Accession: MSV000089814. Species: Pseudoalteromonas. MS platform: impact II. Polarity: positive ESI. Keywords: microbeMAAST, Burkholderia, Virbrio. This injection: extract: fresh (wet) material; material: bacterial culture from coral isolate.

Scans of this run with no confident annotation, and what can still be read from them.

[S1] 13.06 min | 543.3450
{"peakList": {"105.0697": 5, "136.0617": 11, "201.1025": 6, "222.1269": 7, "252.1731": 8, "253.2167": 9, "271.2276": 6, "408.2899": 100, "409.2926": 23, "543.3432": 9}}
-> Fragments with one fitting formula: 136.0617 C5H6N5+, 105.0697 C8H9+.

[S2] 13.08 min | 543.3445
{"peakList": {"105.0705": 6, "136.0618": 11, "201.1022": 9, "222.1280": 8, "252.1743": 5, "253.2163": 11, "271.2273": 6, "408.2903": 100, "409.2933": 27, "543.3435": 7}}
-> Fragments with one fitting formula: 136.0618 C5H6N5+, 105.0705 C8H9+.

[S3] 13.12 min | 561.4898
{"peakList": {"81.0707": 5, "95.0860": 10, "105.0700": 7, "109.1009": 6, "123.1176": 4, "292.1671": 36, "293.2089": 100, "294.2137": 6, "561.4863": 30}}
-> Tentative composition C36H65O4+. This scan alone may not settle the call.

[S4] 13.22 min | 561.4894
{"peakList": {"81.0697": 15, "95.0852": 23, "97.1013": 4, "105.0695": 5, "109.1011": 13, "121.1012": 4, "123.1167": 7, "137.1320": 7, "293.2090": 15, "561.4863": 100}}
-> The ion is C36H65O4+. This scan alone may not settle the call. Estimated probability 0.96.
Peak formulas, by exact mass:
  561.4863: C36H65O4+ precursor
  137.1320: C10H17+
  123.1167: C9H15+
  121.1012: C9H13+
  109.1011: C8H13+
  105.0695: C8H9+
  97.1013: C7H13+
  95.0852: C7H11+
  81.0697: C6H9+

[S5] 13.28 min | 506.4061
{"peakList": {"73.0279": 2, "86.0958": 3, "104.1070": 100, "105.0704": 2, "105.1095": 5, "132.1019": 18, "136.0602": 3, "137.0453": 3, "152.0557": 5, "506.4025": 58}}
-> Fragments with one fitting formula: 132.1019 C6H14NO2+, 104.1070 C5H14NO+. Commonly read as 104.1070 (choline), though other structures fit. Ranked ion formulas (unconfirmed): C27H56NO7+ (85% of fragment height).

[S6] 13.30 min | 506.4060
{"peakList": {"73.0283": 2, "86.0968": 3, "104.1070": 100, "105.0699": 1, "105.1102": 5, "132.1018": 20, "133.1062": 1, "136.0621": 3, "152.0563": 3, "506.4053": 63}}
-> Fragments with one fitting formula: 132.1018 C6H14NO2+, 104.1070 C5H14NO+. Commonly read as 104.1070 (choline), though other structures fit. Ranked ion formulas (unconfirmed): C27H56NO7+ (74% of fragment height).

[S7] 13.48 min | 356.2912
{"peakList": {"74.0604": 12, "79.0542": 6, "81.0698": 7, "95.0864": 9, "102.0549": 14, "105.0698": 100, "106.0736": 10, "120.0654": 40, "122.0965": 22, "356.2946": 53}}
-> Fragments with one fitting formula: 122.0965 C8H12N+, 120.0654 C4H10NO3+, 105.0698 C8H9+, 102.0549 C4H8NO2+, 81.0698 C6H9+, 79.0542 C6H7+, 74.0604 C3H8NO+. Ranked ion formulas (unconfirmed): C19H38N3O3+ (94% of fragment height).

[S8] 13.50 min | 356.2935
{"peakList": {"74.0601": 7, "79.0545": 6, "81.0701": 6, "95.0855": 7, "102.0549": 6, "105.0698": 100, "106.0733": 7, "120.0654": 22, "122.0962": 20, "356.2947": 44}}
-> Likely formula C24H37NO ([M+H]+, ion C24H38NO+). Estimated probability 0.71.
Peak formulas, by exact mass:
  356.2947: C24H38NO+ precursor
  122.0962: C8H12N+
  105.0698: C8H9+
  95.0855: C7H11+
  81.0701: C6H9+
  79.0545: C6H7+
  74.0601: C3H8NO+
